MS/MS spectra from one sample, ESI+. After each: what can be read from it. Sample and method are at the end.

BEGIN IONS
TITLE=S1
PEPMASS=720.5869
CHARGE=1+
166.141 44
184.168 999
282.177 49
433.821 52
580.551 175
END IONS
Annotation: Tentative composition C40H83NO7P+. This scan alone may not settle the call. Retention time: 56.2 min.

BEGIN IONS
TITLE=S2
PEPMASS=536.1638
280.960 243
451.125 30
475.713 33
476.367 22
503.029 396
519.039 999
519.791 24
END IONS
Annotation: Likely siloxane background ion. This scan alone may not settle the call. Estimated probability 0.93. Retention time: 90.1 min.

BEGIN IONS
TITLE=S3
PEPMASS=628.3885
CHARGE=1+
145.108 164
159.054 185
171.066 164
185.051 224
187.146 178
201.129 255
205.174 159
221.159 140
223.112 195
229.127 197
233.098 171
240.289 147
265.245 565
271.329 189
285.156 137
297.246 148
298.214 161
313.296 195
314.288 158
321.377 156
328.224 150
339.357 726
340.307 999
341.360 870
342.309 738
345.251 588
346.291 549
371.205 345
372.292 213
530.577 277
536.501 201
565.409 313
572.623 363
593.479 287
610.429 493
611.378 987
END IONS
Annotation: Small ions: 171.066 C9H7N4+, 145.108 C5H13N4O+. Retention time: 48.6 min.

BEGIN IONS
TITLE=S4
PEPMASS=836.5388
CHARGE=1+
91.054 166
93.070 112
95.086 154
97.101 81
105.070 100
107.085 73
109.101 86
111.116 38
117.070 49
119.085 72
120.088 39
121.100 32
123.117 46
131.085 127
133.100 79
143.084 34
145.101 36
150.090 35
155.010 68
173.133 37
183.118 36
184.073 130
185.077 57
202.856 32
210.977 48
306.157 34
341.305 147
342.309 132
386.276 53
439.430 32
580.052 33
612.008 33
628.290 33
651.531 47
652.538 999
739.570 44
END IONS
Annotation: Composition C46H79NO10P+; not identified further. Retention time: 50.9 min.

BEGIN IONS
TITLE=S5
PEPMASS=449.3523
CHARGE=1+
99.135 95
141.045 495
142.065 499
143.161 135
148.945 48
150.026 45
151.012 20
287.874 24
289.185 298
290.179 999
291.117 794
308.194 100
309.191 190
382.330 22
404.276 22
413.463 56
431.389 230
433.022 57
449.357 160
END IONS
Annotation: Small ions: 142.065 C10H8N+, 141.045 C9H5N2+. Retention time: 46.1 min.

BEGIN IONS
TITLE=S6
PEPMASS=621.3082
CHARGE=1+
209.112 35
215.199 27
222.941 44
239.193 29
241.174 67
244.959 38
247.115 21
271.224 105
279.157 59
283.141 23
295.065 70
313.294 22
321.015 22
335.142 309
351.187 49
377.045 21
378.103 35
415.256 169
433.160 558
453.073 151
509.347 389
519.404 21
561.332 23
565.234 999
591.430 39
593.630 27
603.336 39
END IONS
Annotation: Composition C33H51O7P2+; not identified further. This scan alone may not settle the call. Retention time: 43.4 min.

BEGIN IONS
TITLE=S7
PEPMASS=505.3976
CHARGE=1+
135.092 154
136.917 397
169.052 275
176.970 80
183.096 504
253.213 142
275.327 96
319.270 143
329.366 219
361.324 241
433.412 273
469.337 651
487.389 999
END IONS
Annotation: Tentative composition C30H53N2O4+. Retention time: 62.3 min.

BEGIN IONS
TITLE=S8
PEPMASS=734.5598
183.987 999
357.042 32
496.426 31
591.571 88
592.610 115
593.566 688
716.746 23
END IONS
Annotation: Ranked ion formulas (unconfirmed): C40H82NO6P2+ (75% of fragment height). Retention time: 60.4 min.

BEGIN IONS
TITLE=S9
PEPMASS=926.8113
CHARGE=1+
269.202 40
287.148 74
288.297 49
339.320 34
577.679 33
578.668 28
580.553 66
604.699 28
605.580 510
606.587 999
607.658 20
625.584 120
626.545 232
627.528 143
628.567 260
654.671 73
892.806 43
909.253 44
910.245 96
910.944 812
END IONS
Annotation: Tentative composition C59H108NO6+. Retention time: 71.4 min.

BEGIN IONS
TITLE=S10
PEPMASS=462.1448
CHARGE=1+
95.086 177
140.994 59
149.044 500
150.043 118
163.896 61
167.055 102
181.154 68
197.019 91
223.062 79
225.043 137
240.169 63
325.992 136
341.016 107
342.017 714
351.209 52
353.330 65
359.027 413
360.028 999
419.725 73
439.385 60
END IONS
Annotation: Small ions: 149.044 C5H9O5+, 95.086 C7H11+. Retention time: 49.5 min.

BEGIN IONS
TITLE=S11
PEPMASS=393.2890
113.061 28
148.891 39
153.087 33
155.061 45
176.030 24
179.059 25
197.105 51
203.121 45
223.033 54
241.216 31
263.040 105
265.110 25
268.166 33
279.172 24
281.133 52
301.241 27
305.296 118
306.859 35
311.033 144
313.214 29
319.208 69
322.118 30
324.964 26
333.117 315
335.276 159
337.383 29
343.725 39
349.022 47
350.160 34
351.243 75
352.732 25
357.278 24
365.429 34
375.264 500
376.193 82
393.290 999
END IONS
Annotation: Mass differences fit C3H6 to 351.243. Small ions: 155.061 C10H7N2+. Retention time: 85.7 min.

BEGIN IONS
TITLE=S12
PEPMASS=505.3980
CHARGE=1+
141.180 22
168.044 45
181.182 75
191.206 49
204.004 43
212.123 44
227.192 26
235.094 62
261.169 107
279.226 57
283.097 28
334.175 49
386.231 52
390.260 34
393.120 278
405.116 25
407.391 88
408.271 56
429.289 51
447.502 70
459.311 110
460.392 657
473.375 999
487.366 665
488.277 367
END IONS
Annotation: Tentative composition C30H53N2O4+. Retention time: 46.2 min.

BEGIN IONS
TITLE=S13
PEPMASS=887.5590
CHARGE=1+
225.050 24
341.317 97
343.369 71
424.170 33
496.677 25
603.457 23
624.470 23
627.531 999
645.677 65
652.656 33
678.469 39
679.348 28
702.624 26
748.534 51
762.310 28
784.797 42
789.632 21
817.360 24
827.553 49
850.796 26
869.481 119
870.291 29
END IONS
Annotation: Tentatively the lipid PI 38:4 (C47H83O13P, [M+H]+). Estimated probability 0.58. Retention time: 49.4 min.
Peaks: 627.531 C41H71O4+

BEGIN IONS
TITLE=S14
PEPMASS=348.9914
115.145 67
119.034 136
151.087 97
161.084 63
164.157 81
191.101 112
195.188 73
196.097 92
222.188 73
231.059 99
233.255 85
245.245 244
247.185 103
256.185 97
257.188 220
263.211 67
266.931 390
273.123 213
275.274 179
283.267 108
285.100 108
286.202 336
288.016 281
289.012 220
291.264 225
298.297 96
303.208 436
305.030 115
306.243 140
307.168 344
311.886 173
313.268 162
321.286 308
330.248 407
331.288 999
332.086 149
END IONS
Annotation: Small ions: 119.034 C4H7O4+. Retention time: 86.8 min.

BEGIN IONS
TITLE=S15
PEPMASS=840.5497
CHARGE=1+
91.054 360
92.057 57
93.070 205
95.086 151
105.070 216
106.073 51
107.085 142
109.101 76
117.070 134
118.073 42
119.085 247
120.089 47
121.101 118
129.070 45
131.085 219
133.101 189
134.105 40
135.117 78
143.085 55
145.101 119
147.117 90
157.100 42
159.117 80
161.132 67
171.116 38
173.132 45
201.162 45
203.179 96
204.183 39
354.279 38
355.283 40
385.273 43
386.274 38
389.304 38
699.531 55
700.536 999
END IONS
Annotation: Composition C49H79NO8P+; not identified further. Likely class: Glycerophospholipids. Estimated probability 0.99. Retention time: 52.0 min.
Peaks: 91.054 C7H7+ | 93.070 C7H9+ | 95.086 C7H11+ | 105.070 C8H9+ | 107.085 C8H11+ | 109.101 C8H13+ | 117.070 C9H9+ | 119.085 C9H11+ | 121.101 C9H13+ | 129.070 C10H9+ | 131.085 C10H11+ | 133.101 C10H13+ | 135.117 C10H15+ | 143.085 C11H11+ | 145.101 C11H13+ | 147.117 C11H15+ | 157.100 C12H13+ | 159.117 C12H15+ | 161.132 C12H17+ | 173.132 C13H17+ | 203.179 C15H23+ | 385.273 C25H37O3+

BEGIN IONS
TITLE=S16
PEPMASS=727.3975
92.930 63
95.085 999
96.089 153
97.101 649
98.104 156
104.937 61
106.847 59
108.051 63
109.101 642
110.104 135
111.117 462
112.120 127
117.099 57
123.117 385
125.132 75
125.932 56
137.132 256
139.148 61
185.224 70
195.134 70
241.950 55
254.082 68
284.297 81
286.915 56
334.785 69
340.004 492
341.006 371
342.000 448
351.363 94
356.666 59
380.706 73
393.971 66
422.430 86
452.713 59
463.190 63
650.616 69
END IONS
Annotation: Small ions: 139.148 C10H19+, 137.132 C10H17+, 125.132 C9H17+, 123.117 C9H15+, 111.117 C8H15+, 109.101 C8H13+, 97.101 C7H13+, 95.085 C7H11+. Ranked ion formulas (unconfirmed): C36H59N2O13+ (70% of fragment height). Retention time: 61.8 min.

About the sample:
Organism: Mus musculus
Mass spectrometer: LTQ Orbitrap Velos
Study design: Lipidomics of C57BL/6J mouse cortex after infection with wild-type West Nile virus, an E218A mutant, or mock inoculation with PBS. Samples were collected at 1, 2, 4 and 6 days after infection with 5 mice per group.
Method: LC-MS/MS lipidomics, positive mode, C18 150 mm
Extract: MPLEx chloroform/methanol, lipid phase
Time: 1 days
Material: brain cortex
Treatment: wild-type West Nile virus
Strain: C57BL/6J
Project: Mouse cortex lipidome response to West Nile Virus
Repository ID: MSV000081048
